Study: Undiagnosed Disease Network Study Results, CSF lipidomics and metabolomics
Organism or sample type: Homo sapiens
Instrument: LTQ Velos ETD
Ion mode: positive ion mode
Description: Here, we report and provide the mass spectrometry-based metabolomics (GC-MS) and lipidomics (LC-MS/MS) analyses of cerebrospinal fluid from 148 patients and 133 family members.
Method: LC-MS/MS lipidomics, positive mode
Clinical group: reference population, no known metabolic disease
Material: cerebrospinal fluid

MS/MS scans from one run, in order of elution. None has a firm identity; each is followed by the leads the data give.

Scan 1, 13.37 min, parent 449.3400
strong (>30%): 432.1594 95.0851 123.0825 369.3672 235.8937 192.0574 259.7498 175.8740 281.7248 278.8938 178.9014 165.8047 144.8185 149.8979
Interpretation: Best ion formula, uncertain: C26H45N2O4+. A better scan would help confirm this.

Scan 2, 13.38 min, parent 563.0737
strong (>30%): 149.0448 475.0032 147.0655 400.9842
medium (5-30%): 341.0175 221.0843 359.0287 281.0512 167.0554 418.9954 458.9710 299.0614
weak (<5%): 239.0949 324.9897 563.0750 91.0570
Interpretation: Likely siloxane background ion.

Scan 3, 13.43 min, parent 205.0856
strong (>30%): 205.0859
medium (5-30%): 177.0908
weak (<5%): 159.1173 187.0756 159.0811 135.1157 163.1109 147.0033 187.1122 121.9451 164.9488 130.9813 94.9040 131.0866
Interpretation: Best ion formula, uncertain: C12H13O3+.

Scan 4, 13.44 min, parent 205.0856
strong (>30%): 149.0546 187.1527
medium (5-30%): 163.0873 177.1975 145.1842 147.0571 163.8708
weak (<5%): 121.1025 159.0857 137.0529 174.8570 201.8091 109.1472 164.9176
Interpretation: Best ion formula, uncertain: C12H13O3+. A better scan would help confirm this. Some main peaks are unassigned, so the spectrum may be mixed.

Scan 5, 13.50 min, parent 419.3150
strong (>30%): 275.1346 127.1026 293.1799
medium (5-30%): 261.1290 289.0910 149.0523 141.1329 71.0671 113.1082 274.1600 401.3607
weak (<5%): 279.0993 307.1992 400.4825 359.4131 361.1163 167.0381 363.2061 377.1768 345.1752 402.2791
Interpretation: Best ion formula, uncertain: C26H43O4+. A better scan would help confirm this. Some main peaks are unassigned, so the spectrum may be mixed.

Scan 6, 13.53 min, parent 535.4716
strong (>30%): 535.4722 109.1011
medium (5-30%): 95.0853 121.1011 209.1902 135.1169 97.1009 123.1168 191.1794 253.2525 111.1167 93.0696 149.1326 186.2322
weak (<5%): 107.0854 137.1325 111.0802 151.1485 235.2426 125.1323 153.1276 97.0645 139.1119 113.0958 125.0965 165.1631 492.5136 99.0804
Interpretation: Best ion formula, uncertain: C34H63O4+.

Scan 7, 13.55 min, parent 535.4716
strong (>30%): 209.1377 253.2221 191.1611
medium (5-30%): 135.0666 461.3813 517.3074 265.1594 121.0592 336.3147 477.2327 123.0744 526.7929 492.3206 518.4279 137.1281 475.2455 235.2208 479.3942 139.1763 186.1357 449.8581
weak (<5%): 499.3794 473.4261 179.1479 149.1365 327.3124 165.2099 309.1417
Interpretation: Ion formula C34H63O4+; adduct and structure open. A better scan would help confirm this.

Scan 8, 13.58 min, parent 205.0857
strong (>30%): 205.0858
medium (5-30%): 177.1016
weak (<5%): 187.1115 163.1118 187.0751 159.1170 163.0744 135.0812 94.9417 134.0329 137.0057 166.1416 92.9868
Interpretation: Best ion formula, uncertain: C12H13O3+. A better scan would help confirm this.

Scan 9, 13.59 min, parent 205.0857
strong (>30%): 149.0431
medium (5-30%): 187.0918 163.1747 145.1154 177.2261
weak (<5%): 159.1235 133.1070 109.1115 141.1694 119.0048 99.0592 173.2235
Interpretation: Likely siloxane background ion.

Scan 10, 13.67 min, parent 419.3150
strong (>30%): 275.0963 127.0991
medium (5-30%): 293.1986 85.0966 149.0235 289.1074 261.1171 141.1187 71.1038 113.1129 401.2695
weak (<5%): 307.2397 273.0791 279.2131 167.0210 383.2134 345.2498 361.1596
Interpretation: Ion formula C26H43O4+; adduct and structure open. A better scan would help confirm this. Some main peaks are unassigned, so the spectrum may be mixed.

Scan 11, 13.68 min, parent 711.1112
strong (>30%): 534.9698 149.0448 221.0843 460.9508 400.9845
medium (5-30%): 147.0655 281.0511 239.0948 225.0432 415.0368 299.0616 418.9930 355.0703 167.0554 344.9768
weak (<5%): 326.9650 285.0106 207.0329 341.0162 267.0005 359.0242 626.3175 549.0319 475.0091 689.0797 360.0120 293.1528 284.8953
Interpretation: Likely siloxane background ion.

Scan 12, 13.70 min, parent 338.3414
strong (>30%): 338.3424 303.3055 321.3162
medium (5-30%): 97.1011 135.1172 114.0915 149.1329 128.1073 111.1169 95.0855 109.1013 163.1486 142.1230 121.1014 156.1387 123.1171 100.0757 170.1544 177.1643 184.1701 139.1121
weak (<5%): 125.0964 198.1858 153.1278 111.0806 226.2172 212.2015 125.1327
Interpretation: Tentatively the lipid FA 22:1 amide (C22H43NO, [M+H]+).

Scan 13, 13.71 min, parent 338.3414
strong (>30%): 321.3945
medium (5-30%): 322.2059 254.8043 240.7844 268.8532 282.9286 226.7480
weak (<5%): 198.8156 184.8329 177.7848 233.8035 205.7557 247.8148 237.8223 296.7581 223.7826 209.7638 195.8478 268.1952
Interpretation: Best ion formula, uncertain: C22H44NO+. A better scan would help confirm this. Some main peaks are unassigned, so the spectrum may be mixed.

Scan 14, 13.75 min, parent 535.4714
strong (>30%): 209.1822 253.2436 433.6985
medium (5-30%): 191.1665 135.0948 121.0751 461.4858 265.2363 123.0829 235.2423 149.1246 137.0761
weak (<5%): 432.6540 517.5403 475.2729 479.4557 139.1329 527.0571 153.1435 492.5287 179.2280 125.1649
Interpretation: Ion formula C34H63O4+; adduct and structure open. A better scan would help confirm this.

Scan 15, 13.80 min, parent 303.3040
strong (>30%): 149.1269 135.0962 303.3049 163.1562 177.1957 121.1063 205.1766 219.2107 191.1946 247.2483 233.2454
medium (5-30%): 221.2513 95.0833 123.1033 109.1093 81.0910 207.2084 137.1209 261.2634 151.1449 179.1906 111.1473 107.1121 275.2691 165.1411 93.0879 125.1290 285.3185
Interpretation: Best ion formula, uncertain: C22H39+. A better scan would help confirm this. Some main peaks are unassigned, so the spectrum may be mixed.

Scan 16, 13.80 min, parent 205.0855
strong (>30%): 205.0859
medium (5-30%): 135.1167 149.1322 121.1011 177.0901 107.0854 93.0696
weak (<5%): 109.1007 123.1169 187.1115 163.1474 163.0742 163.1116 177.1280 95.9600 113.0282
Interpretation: Ion formula C12H13O3+; adduct and structure open.

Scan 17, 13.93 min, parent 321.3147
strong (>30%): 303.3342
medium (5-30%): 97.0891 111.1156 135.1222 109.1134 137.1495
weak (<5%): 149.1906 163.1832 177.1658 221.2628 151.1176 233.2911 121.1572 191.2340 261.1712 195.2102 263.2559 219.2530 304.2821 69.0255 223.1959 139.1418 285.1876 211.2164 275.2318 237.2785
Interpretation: Best ion formula, uncertain: C22H41O+. Another ion of the same compound would help confirm this. Some main peaks are unassigned, so the spectrum may be mixed.

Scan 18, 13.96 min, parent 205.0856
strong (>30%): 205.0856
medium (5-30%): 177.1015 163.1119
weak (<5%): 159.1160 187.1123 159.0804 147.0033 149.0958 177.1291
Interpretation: Ion formula C12H13O3+; adduct and structure open. A better scan would help confirm this.

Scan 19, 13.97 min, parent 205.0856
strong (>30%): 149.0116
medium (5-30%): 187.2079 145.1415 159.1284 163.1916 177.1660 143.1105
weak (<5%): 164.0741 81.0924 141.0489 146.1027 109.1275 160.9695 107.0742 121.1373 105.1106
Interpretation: Best ion formula, uncertain: C12H13O3+. A better scan would help confirm this. Some main peaks are unassigned, so the spectrum may be mixed.
